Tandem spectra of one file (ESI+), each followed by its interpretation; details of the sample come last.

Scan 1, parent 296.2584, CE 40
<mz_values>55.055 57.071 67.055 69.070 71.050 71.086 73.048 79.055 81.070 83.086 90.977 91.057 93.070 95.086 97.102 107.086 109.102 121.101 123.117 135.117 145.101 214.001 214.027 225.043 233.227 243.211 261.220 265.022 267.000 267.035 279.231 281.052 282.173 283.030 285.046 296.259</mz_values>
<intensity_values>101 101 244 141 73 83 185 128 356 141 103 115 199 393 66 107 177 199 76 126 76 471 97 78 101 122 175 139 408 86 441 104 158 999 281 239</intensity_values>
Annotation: Tentative composition C18H34NO2+. The spectrum may be mixed. RT 484 s.

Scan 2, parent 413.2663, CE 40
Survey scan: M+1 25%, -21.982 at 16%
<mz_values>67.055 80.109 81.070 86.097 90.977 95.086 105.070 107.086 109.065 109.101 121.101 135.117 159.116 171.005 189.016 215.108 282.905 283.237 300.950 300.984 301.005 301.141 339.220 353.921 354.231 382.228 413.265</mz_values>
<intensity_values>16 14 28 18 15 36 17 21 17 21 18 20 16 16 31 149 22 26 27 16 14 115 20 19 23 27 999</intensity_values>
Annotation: By mass alone: 135.117 C10H15+, 121.101 C9H13+, 109.101 C8H13+, 109.065 C7H9O+, 107.086 C8H11+, 105.070 C8H9+, 95.086 C7H11+, 86.097 C5H12N+, 81.070 C6H9+, 67.055 C5H7+. RT 484 s.

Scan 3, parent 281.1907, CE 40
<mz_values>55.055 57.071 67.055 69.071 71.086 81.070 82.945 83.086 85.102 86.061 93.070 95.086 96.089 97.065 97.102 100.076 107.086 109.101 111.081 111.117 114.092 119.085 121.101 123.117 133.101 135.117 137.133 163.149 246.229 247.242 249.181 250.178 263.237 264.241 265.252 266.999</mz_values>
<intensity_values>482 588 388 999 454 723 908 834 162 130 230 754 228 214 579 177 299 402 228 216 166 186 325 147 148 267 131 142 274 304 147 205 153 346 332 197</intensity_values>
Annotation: By mass alone: 163.149 C12H19+, 137.133 C10H17+, 135.117 C10H15+, 133.101 C10H13+, 123.117 C9H15+, 121.101 C9H13+, 119.085 C9H11+, 111.117 C8H15+, 111.081 C7H11O+, 109.101 C8H13+, 107.086 C8H11+, 97.102 C7H13+, 97.065 C6H9O+, 95.086 C7H11+, 93.070 C7H9+, 85.102 C6H13+, 83.086 C6H11+, 81.070 C6H9+, 71.086 C5H11+, 69.071 C5H9+, 67.055 C5H7+, 57.071 C4H9+. The spectrum may be mixed. RT 484 s.

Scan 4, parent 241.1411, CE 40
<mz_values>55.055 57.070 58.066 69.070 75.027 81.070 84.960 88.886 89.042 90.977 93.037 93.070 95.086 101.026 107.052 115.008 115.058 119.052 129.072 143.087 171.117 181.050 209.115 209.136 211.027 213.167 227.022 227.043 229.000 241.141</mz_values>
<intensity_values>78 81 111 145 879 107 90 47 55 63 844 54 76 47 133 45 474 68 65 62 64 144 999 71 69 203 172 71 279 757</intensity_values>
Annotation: Neutral losses: CH4O to 209.115. By mass alone: 69.070 C5H9+, 58.066 C3H8N+, 57.070 C4H9+, 55.055 C4H7+. The spectrum may be mixed. RT 484 s.

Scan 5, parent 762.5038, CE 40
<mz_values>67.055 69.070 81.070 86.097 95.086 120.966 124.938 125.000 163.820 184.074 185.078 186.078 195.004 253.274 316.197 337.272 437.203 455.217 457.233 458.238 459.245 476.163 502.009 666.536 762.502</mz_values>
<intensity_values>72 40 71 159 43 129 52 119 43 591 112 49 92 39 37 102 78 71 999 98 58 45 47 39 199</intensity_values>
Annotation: Tentative composition C41H74NNaO8P+. The spectrum may be mixed. RT 484 s.
Assigned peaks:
- 67.055 C5H7+
- 69.070 C5H9+
- 81.070 C6H9+
- 86.097 C5H12N+
- 95.086 C7H11+
- 195.004 C3H9NaO6P+
- 337.272 C19H38NaO3+
- 455.217 C21H37NaO7P+
- 457.233 C21H39NaO7P+
- 762.502 C41H74NNaO8P+ (precursor)
Chance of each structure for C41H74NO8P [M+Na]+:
- LNAPE 18:2/N-18:2, CCCCCC=CCC=CCCCCCCCC(=O)NCCOP(=O)(O)OCC(O)COC(=O)CCCCCCCC=CCC=CCCCCC (30%)
- none of these (70%)

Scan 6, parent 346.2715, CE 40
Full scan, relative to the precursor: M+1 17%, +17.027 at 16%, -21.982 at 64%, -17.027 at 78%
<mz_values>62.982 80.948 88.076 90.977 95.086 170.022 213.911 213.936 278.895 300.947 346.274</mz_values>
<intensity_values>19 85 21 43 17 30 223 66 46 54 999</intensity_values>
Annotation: Tentative composition C20H37NNaO2+. Another ion of the same compound would help confirm this. RT 484 s.

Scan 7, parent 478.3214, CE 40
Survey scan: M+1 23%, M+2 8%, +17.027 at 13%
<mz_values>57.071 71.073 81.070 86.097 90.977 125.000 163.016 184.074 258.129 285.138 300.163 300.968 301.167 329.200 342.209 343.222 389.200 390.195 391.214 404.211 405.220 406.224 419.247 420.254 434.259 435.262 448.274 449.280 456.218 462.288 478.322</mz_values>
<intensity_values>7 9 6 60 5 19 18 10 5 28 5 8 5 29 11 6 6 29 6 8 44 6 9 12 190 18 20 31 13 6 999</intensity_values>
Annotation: [M+H]+ of C33H39N3; best candidate, uncertain: CCN=C1C=CC(=C(c2ccc(N(CC)CC)cc2)c2ccc(N(CC)CC)cc2)c2ccccc21. RT 485 s.
Assigned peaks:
- 86.097 C5H12N+
- 285.138 C20H17N2+
- 434.259 C30H32N3+
- 478.322 C33H40N3+ (precursor)
Chance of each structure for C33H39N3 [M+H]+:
- CCN=C1C=CC(=C(c2ccc(N(CC)CC)cc2)c2ccc(N(CC)CC)cc2)c2ccccc21 (68%)
- none of these (32%)

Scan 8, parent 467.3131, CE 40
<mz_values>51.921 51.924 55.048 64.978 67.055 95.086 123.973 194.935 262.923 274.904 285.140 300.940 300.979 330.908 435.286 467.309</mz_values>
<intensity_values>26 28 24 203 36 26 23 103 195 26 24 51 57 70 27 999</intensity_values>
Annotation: By mass alone: 95.086 C7H11+, 67.055 C5H7+. The spectrum may be mixed. RT 485 s.

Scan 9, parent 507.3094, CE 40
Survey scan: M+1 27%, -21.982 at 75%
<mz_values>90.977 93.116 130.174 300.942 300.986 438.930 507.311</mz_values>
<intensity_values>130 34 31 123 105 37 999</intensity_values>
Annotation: Tentative composition C30H44NaO5+. Another ion of the same compound would help confirm this. RT 485 s.

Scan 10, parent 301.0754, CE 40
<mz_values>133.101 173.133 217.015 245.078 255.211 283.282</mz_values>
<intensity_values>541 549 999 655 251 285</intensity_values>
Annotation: Tentative composition C18H15NaOP+. Another ion of the same compound would help confirm this. The spectrum may be mixed. RT 485 s.

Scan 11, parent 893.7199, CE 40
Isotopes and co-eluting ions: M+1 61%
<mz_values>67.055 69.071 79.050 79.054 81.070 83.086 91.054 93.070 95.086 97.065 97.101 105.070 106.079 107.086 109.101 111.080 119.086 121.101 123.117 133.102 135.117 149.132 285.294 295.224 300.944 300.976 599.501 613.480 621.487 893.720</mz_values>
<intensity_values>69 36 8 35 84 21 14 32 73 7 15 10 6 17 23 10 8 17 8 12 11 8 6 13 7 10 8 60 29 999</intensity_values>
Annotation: Tentative composition C55H98NaO7+. RT 486 s.
Assigned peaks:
- 67.055 C5H7+
- 69.071 C5H9+
- 79.054 C6H7+
- 81.070 C6H9+
- 83.086 C6H11+
- 91.054 C7H7+
- 93.070 C7H9+
- 95.086 C7H11+
- 97.065 C6H9O+
- 97.101 C7H13+
- 105.070 C8H9+
- 107.086 C8H11+
- 109.101 C8H13+
- 111.080 C7H11O+
- 119.086 C9H11+
- 121.101 C9H13+
- 123.117 C9H15+
- 133.102 C10H13+
- 135.117 C10H15+
- 149.132 C11H17+
- 599.501 C37H68NaO4+
- 613.480 C37H66NaO5+
- 621.487 C39H66NaO4+
- 893.720 C55H98NaO7+ (precursor)

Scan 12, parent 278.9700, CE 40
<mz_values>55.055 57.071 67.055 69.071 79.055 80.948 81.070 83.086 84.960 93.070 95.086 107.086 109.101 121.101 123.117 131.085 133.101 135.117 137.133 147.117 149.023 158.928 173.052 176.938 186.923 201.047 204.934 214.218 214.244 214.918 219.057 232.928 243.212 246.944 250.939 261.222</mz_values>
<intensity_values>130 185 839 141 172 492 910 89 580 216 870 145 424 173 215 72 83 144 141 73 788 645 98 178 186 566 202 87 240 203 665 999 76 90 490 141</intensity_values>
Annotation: Neutral losses: C2H4 to 250.939, C2H6O to 232.928. By mass alone: 69.071 C5H9+, 67.055 C5H7+, 57.071 C4H9+. The spectrum may be mixed. RT 486 s.

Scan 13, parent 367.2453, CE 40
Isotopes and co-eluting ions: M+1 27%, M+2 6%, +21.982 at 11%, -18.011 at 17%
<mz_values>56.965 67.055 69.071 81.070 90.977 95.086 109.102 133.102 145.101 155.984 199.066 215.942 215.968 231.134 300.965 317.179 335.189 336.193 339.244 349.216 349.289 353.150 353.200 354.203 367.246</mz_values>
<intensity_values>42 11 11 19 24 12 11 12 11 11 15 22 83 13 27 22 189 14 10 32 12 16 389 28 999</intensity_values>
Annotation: Tentative composition C19H36NaO5+. Another ion of the same compound would help confirm this. RT 486 s.

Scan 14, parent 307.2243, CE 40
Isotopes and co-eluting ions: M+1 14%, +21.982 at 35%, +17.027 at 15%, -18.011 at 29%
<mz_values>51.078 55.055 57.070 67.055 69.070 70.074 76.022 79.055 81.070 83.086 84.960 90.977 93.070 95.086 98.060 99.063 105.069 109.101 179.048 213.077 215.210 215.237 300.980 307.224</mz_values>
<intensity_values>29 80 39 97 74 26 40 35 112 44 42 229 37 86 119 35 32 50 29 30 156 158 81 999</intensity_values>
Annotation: Tentative composition C17H32NaO3+. RT 486 s.
Assigned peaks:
- 55.055 C4H7+
- 57.070 C4H9+
- 67.055 C5H7+
- 69.070 C5H9+
- 79.055 C6H7+
- 81.070 C6H9+
- 83.086 C6H11+
- 93.070 C7H9+
- 95.086 C7H11+
- 105.069 C8H9+
- 109.101 C8H13+
- 215.237 C14H31O+
- 307.224 C17H32NaO3+ (precursor)

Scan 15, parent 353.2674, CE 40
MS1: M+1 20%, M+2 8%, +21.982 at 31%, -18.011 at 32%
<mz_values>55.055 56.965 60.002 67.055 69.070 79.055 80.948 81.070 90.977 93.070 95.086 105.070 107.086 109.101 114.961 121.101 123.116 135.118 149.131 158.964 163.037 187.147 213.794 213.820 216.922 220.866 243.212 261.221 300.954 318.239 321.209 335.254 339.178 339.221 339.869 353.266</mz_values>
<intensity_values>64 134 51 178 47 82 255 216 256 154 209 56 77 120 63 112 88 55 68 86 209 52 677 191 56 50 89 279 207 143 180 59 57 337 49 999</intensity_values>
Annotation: Tentative composition C19H38NaO4+. This scan alone may not settle the call. RT 486 s.

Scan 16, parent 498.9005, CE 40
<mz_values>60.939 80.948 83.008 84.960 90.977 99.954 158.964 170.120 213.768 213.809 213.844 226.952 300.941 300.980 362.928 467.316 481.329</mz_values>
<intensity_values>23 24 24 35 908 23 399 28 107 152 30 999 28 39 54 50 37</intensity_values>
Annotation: Probably not a sample metabolite as such: salt cluster ion, C7H3O10F6Na6+. The spectrum may be mixed. RT 486 s.

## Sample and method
Source: Triticum aestivum
MS platform: Thermo Q Exactive HF-X Orbitrap
Strain: Zhoumai 22
Extract: 80% methanol
Material: grain
Method: positive polarity, C18
This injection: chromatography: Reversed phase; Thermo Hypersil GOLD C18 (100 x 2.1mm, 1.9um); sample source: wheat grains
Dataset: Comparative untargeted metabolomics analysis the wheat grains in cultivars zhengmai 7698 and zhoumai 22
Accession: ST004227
